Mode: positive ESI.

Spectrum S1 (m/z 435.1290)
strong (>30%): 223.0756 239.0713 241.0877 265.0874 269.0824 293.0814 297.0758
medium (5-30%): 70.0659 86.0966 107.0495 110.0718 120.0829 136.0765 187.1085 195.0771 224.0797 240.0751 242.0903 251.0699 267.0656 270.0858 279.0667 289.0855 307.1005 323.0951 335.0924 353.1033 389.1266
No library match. No confident formula. Losses from the precursor: CH2O2 to 389.1266. Fragments with one fitting formula: 86.0966 C5H12N+, 70.0659 C4H8N+. Retention time: 192 s.

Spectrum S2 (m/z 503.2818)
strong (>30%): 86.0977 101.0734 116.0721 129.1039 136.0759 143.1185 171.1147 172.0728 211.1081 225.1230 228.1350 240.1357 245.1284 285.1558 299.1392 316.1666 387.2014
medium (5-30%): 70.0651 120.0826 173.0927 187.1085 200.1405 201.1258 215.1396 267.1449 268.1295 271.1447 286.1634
Best ion formula, uncertain: C21H39N6O8+. Another ion of the same compound would help confirm this. Confidence 0.56. Retention time: 193 s.
Annotated peaks: 70.0651 C4H8N+ | 86.0977 C5H12N+ | 116.0721 C5H10NO2+ | 120.0826 C8H10N+ | 129.1039 C6H13N2O+ | 136.0759 C8H10NO+ | 143.1185 C7H15N2O+ | 171.1147 C8H15N2O2+ | 172.0728 C6H10N3O3+ | 173.0927 C7H13N2O3+ | 187.1085 C8H15N2O3+ | 200.1405 C9H18N3O2+ | 201.1258 C9H17N2O3+ | 211.1081 C10H15N2O3+ | 215.1396 C10H19N2O3+ | 228.1350 C10H18N3O3+ | 240.1357 C11H18N3O3+ | 271.1447 C16H19N2O2+ | 286.1634 C9H24N3O7+ | 299.1392 C14H21NO6+•

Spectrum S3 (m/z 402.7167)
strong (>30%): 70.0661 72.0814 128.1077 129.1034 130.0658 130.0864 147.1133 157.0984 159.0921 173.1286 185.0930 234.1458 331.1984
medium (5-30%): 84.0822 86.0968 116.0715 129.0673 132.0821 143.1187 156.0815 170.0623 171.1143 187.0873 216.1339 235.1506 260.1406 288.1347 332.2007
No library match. No confident formula. Fragments with one fitting formula: 159.0921 C10H11N2+, 156.0815 C11H10N+, 147.1133 C6H15N2O2+, 132.0821 C9H10N+, 130.0658 C9H8N+, 116.0715 C5H10NO2+, 86.0968 C5H12N+, 84.0822 C5H10N+, 72.0814 C4H10N+, 70.0661 C4H8N+. Retention time: 194 s.

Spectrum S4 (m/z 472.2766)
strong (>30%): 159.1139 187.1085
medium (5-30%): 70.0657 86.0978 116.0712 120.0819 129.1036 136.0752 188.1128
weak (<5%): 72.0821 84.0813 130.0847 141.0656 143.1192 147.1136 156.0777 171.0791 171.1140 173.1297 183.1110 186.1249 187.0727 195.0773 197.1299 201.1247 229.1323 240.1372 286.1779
Best ion formula, uncertain: C21H38N5O7+. Confidence 0.53. Retention time: 194 s.
Annotated peaks: 70.0657 C4H8N+ | 72.0821 C4H10N+ | 84.0813 C5H10N+ | 86.0978 C5H12N+ | 116.0712 C5H10NO2+ | 120.0819 C8H10N+ | 129.1036 C6H13N2O+ | 143.1192 C7H15N2O+ | 159.1139 C7H15N2O2+ | 183.1110 C4H15N4O4+ | 187.0727 C7H11N2O4+ | 187.1085 C8H15N2O3+ | 195.0773 C9H11N2O3+ | 201.1247 C9H17N2O3+ | 286.1779 C13H24N3O4+

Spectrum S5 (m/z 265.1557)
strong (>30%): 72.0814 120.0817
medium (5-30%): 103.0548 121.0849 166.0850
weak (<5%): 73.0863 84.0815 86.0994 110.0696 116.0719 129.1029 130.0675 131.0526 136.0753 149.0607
C14H21N2O3+; most likely C14H20N2O3 as [M+H]+. No structure assigned. Likely class: Carboxylic acids and derivatives. Confidence 0.98. Retention time: 195 s.
Candidates for C14H20N2O3 [M+H]+, with the chance of each: Valylphenylalanine, CC(C)C(N)C(=O)NC(Cc1ccccc1)C(=O)O (0.10) | not listed (0.90)
Annotated peaks: 72.0814 C4H10N+ | 84.0815 C5H10N+ | 103.0548 C8H7+ | 116.0719 C5H10NO2+ | 120.0817 C8H10N+

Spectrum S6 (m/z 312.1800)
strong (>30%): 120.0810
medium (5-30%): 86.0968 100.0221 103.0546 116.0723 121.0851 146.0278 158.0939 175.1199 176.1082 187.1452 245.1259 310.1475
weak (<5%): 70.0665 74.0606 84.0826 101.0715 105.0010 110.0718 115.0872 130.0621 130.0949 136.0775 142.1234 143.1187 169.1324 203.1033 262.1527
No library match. No confident formula. Fragments with one fitting formula: 120.0810 C8H10N+, 116.0723 C5H10NO2+, 103.0546 C8H7+, 86.0968 C5H12N+. Retention time: 195 s.

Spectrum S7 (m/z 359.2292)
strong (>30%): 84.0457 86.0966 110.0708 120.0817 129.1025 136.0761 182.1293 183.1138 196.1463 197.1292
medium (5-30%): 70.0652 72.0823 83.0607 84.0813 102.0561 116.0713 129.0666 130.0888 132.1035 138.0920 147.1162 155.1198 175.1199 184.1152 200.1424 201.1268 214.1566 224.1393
[M+H]+ of C16H30N4O5; a weak lead is Gln-Val-Leu, CC(C)CC(NC(=O)C(NC(=O)C(N)CCC(N)=O)C(C)C)C(=O)O or something close to it. Confidence 0.51. Retention time: 196 s.
Annotated peaks: 70.0652 C4H8N+ | 72.0823 C4H10N+ | 83.0607 C4H7N2+ | 84.0457 C4H6NO+ | 84.0813 C5H10N+ | 86.0966 C5H12N+ | 102.0561 C4H8NO2+ | 110.0708 C5H8N3+ | 116.0713 C5H10NO2+ | 120.0817 C8H10N+ | 129.0666 C5H9N2O2+ | 129.1025 C6H13N2O+ | 132.1035 C6H14NO2+ | 136.0761 C8H10NO+ | 138.0920 C8H12NO+ | 155.1198 C8H15N2O+ | 175.1199 C6H15N4O2+ | 182.1293 C9H16N3O+ | 183.1138 C9H15N2O2+ | 196.1463 C10H18N3O+ | 197.1292 C10H17N2O2+ | 214.1566 C10H20N3O2+ | 224.1393 C11H18N3O2+

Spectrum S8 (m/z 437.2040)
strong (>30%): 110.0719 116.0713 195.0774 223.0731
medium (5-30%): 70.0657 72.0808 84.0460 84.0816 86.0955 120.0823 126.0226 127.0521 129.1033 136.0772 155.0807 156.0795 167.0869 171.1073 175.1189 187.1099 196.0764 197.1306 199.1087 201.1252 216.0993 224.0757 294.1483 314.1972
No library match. Formula candidates: C20H29N4O7+ (score 0.09, explains 90%). Fragments with one fitting formula: 136.0772 C8H10NO+, 120.0823 C8H10N+, 116.0713 C5H10NO2+, 84.0816 C5H10N+, 84.0460 C4H6NO+, 72.0808 C4H10N+, 70.0657 C4H8N+. Retention time: 196 s.

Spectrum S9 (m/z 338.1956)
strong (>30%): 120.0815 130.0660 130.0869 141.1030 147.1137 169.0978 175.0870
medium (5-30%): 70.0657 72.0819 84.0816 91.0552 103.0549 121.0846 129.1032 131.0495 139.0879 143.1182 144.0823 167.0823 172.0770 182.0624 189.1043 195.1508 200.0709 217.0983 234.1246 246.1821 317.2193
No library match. No confident formula. Fragments with one fitting formula: 144.0823 C10H10N+, 139.0879 C7H11N2O+, 130.0660 C9H8N+, 120.0815 C8H10N+, 103.0549 C8H7+, 91.0552 C7H7+, 84.0816 C5H10N+, 72.0819 C4H10N+, 70.0657 C4H8N+. Retention time: 197 s.

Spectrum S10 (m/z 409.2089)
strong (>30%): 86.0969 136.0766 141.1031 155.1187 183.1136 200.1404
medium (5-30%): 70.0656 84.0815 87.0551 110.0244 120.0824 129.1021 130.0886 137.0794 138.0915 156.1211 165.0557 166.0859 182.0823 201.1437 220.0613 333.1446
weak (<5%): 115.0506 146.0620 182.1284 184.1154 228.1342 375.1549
[M+H]+ of C19H28N4O6; a weak lead is Asn-Leu-Tyr, CC(C)CC(NC(=O)C(N)CC(N)=O)C(=O)NC(Cc1ccc(O)cc1)C(=O)O or something close to it. Confidence 0.52. Retention time: 198 s.
Candidates for C19H28N4O6 [M+H]+, with the chance of each: Asn-Leu-Tyr, CC(C)CC(NC(=O)C(N)CC(N)=O)C(=O)NC(Cc1ccc(O)cc1)C(=O)O (0.42) | Asn-Ile-Tyr, CCC(C)C(NC(=O)C(N)CC(N)=O)C(=O)NC(Cc1ccc(O)cc1)C(=O)O (0.10) | not listed (0.48)
Annotated peaks: 70.0656 C4H8N+ | 84.0815 C5H10N+ | 86.0969 C5H12N+ | 87.0551 C3H7N2O+ | 110.0244 C5H4NO2+ | 115.0506 C4H7N2O2+ | 120.0824 C8H10N+ | 129.1021 C6H13N2O+ | 136.0766 C8H10NO+ | 138.0915 C8H12NO+ | 141.1031 C7H13N2O+ | 146.0620 C9H8NO+ | 155.1187 C8H15N2O+ | 165.0557 C9H9O3+ | 182.0823 C9H12NO3+ | 183.1136 C9H15N2O2+ | 200.1404 C9H18N3O2+ | 220.0613 C11H10NO4+ | 228.1342 C10H18N3O3+ | 333.1446 C17H21N2O5+

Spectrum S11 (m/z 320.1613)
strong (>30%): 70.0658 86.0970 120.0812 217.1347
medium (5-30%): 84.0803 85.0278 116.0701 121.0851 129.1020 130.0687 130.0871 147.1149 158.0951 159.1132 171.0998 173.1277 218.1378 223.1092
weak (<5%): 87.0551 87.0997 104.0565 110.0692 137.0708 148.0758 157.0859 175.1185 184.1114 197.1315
[M+H]+ of C16H21N3O4; probably Pro-Phe-Gly, O=C(O)CNC(=O)C(Cc1ccccc1)NC(=O)C1CCCN1 or a near isomer. Likely class: Polypeptides. Confidence 0.72. Retention time: 198 s.
Candidates for C16H21N3O4 [M+H]+, with the chance of each: Pro-Phe-Gly, O=C(O)CNC(=O)C(Cc1ccccc1)NC(=O)C1CCCN1 (0.72) | not listed (0.28)
Annotated peaks: 70.0658 C4H8N+ | 84.0803 C5H10N+ | 86.0970 C5H12N+ | 87.0551 C3H7N2O+ | 120.0812 C8H10N+ | 129.1020 C6H13N2O+ | 130.0871 C6H12NO2+ | 137.0708 C7H9N2O+ | 147.1149 C6H15N2O2+ | 148.0758 C9H10NO+ | 159.1132 C7H15N2O2+ | 217.1347 C13H17N2O+ | 223.1092 C11H15N2O3+

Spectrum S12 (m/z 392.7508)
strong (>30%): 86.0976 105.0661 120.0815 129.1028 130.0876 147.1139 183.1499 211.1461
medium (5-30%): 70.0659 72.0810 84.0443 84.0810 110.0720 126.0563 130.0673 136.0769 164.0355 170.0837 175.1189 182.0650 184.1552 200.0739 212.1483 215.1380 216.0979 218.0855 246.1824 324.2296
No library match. No confident formula. Fragments with one fitting formula: 130.0876 C6H12NO2+, 126.0563 C6H8NO2+, 120.0815 C8H10N+, 105.0661 C3H9N2O2+, 86.0976 C5H12N+, 84.0810 C5H10N+, 84.0443 C4H6NO+, 72.0810 C4H10N+, 70.0659 C4H8N+. Retention time: 199 s.

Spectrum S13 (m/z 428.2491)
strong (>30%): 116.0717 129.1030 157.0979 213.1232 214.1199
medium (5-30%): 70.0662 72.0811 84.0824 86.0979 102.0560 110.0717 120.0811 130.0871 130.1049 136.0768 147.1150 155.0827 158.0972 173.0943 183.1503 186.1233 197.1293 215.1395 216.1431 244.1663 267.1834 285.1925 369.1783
Best ion formula, uncertain: C19H34N5O6+. Confidence 0.65. Retention time: 199 s.
Annotated peaks: 70.0662 C4H8N+ | 72.0811 C4H10N+ | 84.0824 C5H10N+ | 86.0979 C5H12N+ | 102.0560 C4H8NO2+ | 110.0717 C5H8N3+ | 116.0717 C5H10NO2+ | 120.0811 C8H10N+ | 129.1030 C6H13N2O+ | 130.0871 C6H12NO2+ | 136.0768 C8H10NO+ | 155.0827 C7H11N2O2+ | 157.0979 C7H13N2O2+ | 158.0972 C11H12N+ | 173.0943 C7H13N2O3+ | 183.1503 C10H19N2O+ | 197.1293 C10H17N2O2+ | 214.1199 C9H16N3O3+ | 215.1395 C10H19N2O3+ | 244.1663 C11H22N3O3+ | 285.1925 C13H25N4O3+ | 369.1783 C16H25N4O6+

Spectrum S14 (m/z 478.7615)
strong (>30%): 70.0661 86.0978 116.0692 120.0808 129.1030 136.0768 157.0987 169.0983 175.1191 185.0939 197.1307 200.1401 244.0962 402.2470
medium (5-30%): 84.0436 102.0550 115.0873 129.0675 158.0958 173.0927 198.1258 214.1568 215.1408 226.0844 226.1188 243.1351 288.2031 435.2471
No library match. No confident formula. Fragments with one fitting formula: 173.0927 C7H13N2O3+, 115.0873 C5H11N2O+, 102.0550 C4H8NO2+, 86.0978 C5H12N+, 70.0661 C4H8N+. Retention time: 200 s.

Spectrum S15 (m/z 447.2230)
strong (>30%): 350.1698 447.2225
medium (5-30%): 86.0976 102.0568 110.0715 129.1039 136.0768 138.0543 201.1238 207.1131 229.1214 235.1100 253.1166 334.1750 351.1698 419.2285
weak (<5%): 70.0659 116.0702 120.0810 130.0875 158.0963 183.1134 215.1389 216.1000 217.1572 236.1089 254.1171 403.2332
C20H32N4NaO6+; most likely C20H32N4O6 as [M+Na]+. No structure assigned. A better scan would help confirm this. Confidence 0.83. Retention time: 201 s.
Annotated peaks: 70.0659 C4H8N+ | 86.0976 C5H12N+ | 110.0715 C5H8N3+ | 120.0810 C8H10N+ | 129.1039 C6H13N2O+ | 130.0875 C6H12NO2+ | 136.0768 C8H10NO+ | 158.0963 C11H12N+ | 183.1134 C9H15N2O2+ | 201.1238 C9H17N2O3+ | 229.1214 C13H18NaO2+ | 236.1089 C16H14NO+ | 334.1750 C15H25N3NaO4+ | 350.1698 C15H25N3NaO5+ | 403.2332 C19H32N4NaO4+ | 419.2285 C19H32N4NaO5+ | 447.2225 C20H32N4NaO6+ precursor

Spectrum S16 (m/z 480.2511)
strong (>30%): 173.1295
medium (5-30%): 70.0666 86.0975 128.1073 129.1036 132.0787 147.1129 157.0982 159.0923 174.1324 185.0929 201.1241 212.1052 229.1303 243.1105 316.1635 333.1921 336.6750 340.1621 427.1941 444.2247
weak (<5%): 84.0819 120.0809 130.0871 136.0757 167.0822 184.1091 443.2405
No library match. No confident formula. Fragments with one fitting formula: 159.0923 C10H11N2+, 147.1129 C6H15N2O2+, 129.1036 C6H13N2O+, 86.0975 C5H12N+, 70.0666 C4H8N+. Retention time: 202 s.

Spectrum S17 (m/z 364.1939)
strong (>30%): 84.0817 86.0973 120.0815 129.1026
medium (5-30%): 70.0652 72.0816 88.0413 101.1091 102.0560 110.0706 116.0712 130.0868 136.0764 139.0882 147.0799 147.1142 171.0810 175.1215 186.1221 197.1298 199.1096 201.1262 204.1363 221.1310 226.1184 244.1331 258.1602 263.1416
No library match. No confident formula. Fragments with one fitting formula: 139.0882 C7H11N2O+, 120.0815 C8H10N+, 116.0712 C5H10NO2+, 102.0560 C4H8NO2+, 101.1091 C5H13N2+, 86.0973 C5H12N+, 84.0817 C5H10N+, 72.0816 C4H10N+, 70.0652 C4H8N+. Retention time: 202 s.

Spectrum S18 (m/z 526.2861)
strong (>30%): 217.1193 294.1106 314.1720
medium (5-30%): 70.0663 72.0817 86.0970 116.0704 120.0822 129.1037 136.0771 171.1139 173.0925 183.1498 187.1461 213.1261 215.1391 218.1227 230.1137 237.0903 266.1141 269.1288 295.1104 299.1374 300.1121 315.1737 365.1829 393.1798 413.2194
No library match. No confident formula. Fragments with one fitting formula: 136.0771 C8H10NO+, 129.1037 C6H13N2O+, 120.0822 C8H10N+, 116.0704 C5H10NO2+, 86.0970 C5H12N+, 72.0817 C4H10N+, 70.0663 C4H8N+. Retention time: 202 s.

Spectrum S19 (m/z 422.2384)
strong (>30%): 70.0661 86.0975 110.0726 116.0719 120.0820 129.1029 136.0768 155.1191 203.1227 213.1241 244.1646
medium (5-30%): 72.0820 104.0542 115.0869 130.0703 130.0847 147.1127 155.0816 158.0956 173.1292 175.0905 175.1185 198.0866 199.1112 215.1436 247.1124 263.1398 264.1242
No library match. No confident formula. Fragments with one fitting formula: 147.1127 C6H15N2O2+, 120.0820 C8H10N+, 116.0719 C5H10NO2+, 115.0869 C5H11N2O+, 86.0975 C5H12N+, 72.0820 C4H10N+, 70.0661 C4H8N+. Retention time: 203 s.

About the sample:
Organism: Acinonyx jubatus
Mass spectrometer: maXis
Preparation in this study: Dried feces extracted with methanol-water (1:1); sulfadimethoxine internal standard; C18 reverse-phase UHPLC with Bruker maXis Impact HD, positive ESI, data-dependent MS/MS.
Run details: material: feces; treatment: original diet (Special Beef); health: healthy; method: C18 positive ESI maXis
Title: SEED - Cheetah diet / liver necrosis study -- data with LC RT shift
